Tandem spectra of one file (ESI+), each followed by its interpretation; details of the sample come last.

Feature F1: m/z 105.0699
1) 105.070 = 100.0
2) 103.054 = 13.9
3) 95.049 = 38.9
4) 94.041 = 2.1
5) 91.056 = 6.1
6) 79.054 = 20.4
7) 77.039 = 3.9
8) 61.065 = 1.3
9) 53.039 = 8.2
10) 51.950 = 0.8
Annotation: Ion formula C8H9+; adduct and structure open. It comes off at 1084 s.

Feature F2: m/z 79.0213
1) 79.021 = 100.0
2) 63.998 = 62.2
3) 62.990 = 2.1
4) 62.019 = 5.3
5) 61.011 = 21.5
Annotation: C2H6OS, seen as [M+H]+; assigned to Dimethyl sulfoxide, C[S+](C)[O-]. It comes off at 1078 s.
Chance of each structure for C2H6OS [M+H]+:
- Dimethyl sulfoxide, C[S+](C)[O-], p=90%
- other, p=10%
Fragment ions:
- m/z 79.021 precursor
- m/z 61.011 C2H5S+ (H2O lost)

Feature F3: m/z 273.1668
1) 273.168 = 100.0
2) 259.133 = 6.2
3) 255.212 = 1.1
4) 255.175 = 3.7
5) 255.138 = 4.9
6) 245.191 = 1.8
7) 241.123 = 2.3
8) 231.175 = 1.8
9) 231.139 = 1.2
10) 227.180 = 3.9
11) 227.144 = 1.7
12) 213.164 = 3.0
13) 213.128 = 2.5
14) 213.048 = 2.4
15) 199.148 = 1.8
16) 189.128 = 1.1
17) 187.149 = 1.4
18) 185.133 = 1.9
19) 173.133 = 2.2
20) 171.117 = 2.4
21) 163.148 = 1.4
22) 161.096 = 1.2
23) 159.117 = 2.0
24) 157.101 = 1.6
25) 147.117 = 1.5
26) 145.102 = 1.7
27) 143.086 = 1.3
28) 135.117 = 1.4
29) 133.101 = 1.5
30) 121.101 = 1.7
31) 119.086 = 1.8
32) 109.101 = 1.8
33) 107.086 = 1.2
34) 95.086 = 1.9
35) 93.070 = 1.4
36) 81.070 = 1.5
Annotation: Fragments with one fitting formula: 173.133 C13H17+, 171.117 C13H15+, 163.148 C12H19+, 159.117 C12H15+, 157.101 C12H13+, 147.117 C11H15+, 145.102 C11H13+, 143.086 C11H11+, 135.117 C10H15+, 133.101 C10H13+, 121.101 C9H13+, 119.086 C9H11+, 109.101 C8H13+, 107.086 C8H11+, 95.086 C7H11+, 93.070 C7H9+, 81.070 C6H9+. No formula scored well. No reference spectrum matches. It comes off at 1082 s.

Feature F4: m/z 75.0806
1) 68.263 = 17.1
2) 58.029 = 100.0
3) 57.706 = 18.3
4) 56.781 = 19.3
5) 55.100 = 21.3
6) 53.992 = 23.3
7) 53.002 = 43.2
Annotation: Ion C4H11O+, likely [M+H]+ of C4H10O; structure open. It comes off at 1082 s.

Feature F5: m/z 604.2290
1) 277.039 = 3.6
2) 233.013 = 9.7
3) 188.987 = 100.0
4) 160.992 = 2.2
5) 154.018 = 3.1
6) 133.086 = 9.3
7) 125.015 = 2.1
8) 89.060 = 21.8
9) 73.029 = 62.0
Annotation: Fragments with one fitting formula: 133.086 C6H13O3+, 89.060 C4H9O2+, 73.029 C3H5O2+. Possible markers: 89.060 (polyethylene glycol unit). Formula candidates: C23H44NO13P2+ (score 0.32, explains 100%). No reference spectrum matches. It comes off at 1084 s.

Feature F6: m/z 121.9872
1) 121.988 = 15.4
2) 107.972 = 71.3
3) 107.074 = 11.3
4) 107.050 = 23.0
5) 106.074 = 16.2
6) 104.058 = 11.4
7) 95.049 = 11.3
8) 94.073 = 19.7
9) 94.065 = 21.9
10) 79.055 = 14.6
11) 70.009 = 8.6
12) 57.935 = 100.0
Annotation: Reads as inorganic or metal-containing ion. This scan alone may not settle the call. It comes off at 1074 s.

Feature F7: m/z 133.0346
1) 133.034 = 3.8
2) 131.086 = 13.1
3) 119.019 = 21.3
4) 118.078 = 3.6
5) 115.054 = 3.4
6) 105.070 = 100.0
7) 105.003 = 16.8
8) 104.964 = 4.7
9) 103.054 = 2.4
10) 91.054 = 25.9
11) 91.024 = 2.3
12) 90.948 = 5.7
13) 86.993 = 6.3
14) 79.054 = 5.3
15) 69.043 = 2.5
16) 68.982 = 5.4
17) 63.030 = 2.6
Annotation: Reads as magnesium adduct ion (MgC3H9O4+). This scan alone may not settle the call. It comes off at 1081 s.

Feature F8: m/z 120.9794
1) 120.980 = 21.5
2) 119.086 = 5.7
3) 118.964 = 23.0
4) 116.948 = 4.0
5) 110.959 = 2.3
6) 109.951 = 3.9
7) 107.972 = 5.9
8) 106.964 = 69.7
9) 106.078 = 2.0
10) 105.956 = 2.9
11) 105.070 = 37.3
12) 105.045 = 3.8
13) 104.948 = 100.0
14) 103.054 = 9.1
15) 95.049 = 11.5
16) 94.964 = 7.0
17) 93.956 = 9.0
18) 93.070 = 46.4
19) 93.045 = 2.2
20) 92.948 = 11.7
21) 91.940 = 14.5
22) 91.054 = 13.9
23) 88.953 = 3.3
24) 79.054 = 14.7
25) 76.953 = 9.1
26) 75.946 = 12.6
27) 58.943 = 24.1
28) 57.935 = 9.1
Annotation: Reads as nickel adduct ion (NiC2H7O2+). It comes off at 1076 s.

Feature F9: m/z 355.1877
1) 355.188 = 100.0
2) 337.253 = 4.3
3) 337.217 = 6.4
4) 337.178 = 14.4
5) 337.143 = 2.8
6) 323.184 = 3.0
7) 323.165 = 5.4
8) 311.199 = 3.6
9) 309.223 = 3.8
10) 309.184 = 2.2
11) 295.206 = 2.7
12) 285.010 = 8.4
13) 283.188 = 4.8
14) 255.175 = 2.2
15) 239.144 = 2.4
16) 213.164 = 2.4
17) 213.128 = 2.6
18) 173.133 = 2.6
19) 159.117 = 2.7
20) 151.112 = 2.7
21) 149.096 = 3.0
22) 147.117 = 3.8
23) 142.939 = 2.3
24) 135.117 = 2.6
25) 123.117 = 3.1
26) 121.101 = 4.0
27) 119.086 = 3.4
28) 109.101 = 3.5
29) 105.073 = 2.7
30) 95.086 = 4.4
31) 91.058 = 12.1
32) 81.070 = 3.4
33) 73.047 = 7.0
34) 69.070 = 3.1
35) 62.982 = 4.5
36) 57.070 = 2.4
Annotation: Ion C20H28NaO4+, likely [M+Na]+ of C20H28O4; structure open. It comes off at 1084 s.
Chance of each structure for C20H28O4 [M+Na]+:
- CC(C)(O)c1ccc2c(c1)C(O)CC1C(C)(C(=O)O)CCCC21C, p=14%
- other, p=86%
Fragment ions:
- m/z 355.188 precursor
- m/z 337.178 C20H26NaO3+ (H2O lost)
- m/z 311.199 C19H28NaO2+ (CO2 lost)
- m/z 309.184 C19H26NaO2+ (CH2O2 lost)
- m/z 255.175 C18H23O+
- m/z 239.144 C17H19O+
- m/z 213.164 C16H21+
- m/z 213.128 C15H17O+
- m/z 173.133 C13H17+
- m/z 159.117 C12H15+
- m/z 151.112 C10H15O+
- m/z 149.096 C10H13O+
- m/z 147.117 C11H15+
- m/z 135.117 C10H15+
- m/z 123.117 C9H15+
- m/z 121.101 C9H13+
- m/z 119.086 C9H11+
- m/z 109.101 C8H13+
- m/z 95.086 C7H11+
- m/z 81.070 C6H9+
- m/z 69.070 C5H9+
- m/z 57.070 C4H9+

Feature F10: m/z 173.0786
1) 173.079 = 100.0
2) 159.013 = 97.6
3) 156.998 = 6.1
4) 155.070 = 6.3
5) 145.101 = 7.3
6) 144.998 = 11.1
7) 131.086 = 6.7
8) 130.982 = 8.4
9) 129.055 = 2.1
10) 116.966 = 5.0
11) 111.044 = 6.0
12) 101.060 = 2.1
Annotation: Best ion formula, uncertain: C6H14NaO4+. This ion alone may not settle the call. It comes off at 1079 s.

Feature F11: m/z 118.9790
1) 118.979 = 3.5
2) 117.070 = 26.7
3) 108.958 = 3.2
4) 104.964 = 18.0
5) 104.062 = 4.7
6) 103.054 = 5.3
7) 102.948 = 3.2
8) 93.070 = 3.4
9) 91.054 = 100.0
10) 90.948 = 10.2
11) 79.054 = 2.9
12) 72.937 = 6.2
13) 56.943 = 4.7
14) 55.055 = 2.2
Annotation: Neutral losses: C2H4 to 90.948. No formula scored well. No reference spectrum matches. It comes off at 1082 s.

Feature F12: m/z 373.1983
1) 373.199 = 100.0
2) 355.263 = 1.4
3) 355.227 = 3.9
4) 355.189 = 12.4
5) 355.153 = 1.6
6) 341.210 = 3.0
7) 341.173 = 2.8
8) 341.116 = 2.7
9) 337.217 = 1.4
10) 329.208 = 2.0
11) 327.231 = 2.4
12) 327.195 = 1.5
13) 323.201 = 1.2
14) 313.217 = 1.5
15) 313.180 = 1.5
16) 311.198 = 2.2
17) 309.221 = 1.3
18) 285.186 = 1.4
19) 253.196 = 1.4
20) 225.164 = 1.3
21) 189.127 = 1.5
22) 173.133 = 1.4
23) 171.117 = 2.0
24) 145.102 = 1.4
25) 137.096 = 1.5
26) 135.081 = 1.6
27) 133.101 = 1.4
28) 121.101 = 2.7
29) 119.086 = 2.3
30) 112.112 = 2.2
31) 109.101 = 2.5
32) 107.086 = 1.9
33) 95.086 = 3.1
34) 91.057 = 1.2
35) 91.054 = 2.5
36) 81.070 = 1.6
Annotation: Best ion formula, uncertain: C20H30NaO5+. It comes off at 1081 s.
Fragment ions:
- m/z 373.199 precursor
- m/z 355.189 C20H28NaO4+ (H2O lost)
- m/z 341.173 C19H26NaO4+ (CH4O lost)
- m/z 329.208 C19H30NaO3+ (CO2 lost)
- m/z 327.195 C19H28NaO3+ (CH2O2 lost)
- m/z 313.180 C20H25O3+ (H5NaO2 lost)
- m/z 311.198 C19H28NaO2+ (CH2O3 lost)
- m/z 285.186 C19H25O2+ (CH5NaO3 lost)
- m/z 253.196 C19H25+
- m/z 225.164 C17H21+
- m/z 189.127 C13H17O+
- m/z 173.133 C13H17+
- m/z 171.117 C13H15+
- m/z 145.102 C11H13+
- m/z 137.096 C9H13O+
- m/z 135.081 C9H11O+
- m/z 133.101 C10H13+
- m/z 121.101 C9H13+
- m/z 119.086 C9H11+
- m/z 109.101 C8H13+
- m/z 107.086 C8H11+
- m/z 95.086 C7H11+
- m/z 91.054 C7H7+
- m/z 81.070 C6H9+

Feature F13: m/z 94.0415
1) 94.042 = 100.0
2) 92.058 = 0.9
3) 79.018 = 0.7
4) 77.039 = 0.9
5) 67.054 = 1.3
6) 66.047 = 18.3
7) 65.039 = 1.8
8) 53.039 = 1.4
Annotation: Neutral losses: CO to 66.047. Fragments with one fitting formula: 65.039 C5H5+, 53.039 C4H5+. No formula scored well. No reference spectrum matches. It comes off at 1083 s.

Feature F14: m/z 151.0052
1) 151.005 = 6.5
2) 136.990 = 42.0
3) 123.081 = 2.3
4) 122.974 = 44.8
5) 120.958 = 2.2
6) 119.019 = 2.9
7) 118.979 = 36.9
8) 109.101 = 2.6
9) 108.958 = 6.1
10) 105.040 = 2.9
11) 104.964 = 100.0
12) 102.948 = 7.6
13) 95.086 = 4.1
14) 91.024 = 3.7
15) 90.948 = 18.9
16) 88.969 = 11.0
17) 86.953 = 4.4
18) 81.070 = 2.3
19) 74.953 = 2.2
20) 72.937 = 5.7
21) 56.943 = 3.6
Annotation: Reads as inorganic or metal-containing ion. It comes off at 1081 s.

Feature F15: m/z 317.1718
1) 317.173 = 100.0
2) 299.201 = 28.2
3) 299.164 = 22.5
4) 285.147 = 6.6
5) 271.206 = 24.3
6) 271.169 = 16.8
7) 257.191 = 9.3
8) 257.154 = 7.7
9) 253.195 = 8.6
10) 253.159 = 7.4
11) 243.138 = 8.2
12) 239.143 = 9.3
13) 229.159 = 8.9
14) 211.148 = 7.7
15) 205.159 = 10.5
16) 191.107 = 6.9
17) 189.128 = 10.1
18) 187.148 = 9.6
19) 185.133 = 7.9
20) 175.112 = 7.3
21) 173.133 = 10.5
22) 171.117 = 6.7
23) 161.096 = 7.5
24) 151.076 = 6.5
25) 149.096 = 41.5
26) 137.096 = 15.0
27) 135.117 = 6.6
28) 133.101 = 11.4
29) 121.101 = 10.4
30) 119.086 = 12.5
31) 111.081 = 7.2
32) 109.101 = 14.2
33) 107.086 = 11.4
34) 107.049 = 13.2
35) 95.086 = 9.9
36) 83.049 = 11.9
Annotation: Best ion formula, uncertain: C17H26NaO4+. This scan alone may not settle the call. It comes off at 1076 s.
Fragment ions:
- m/z 317.173 precursor
- m/z 299.164 C17H24NaO3+ (H2O lost)
- m/z 285.147 C16H22NaO3+ (CH4O lost)
- m/z 257.154 C17H21O2+ (H5NaO2 lost)
- m/z 243.138 C16H19O2+ (CH7NaO2 lost)
- m/z 239.143 C17H19O+ (H7NaO3 lost)
- m/z 229.159 C16H21O+ (CH5NaO3 lost)
- m/z 211.148 C16H19+
- m/z 205.159 C14H21O+
- m/z 191.107 C12H15O2+
- m/z 189.128 C13H17O+
- m/z 187.148 C14H19+
- m/z 185.133 C14H17+
- m/z 175.112 C12H15O+
- m/z 173.133 C13H17+
- m/z 171.117 C13H15+
- m/z 161.096 C11H13O+
- m/z 151.076 C9H11O2+
- m/z 149.096 C10H13O+
- m/z 137.096 C9H13O+
- m/z 135.117 C10H15+
- m/z 133.101 C10H13+
- m/z 121.101 C9H13+
- m/z 119.086 C9H11+
- m/z 111.081 C7H11O+
- m/z 109.101 C8H13+
- m/z 107.086 C8H11+
- m/z 107.049 C7H7O+
- m/z 95.086 C7H11+
- m/z 83.049 C5H7O+

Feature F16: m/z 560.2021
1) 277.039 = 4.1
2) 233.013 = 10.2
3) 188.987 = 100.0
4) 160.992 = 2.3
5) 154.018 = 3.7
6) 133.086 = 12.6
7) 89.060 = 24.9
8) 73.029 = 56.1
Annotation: Fragments with one fitting formula: 133.086 C6H13O3+, 89.060 C4H9O2+, 73.029 C3H5O2+. Possible markers: 89.060 (polyethylene glycol unit). Formula candidates: C21H40NO12P2+ (score 0.45, explains 100%). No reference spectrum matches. It comes off at 1083 s.

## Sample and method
MS platform: Q Exactive HF
Setting: river, Luxembourg monitoring
Extract: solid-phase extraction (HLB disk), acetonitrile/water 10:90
Material: river surface water
Method: LC-HRMS Q Exactive HF, positive mode
Data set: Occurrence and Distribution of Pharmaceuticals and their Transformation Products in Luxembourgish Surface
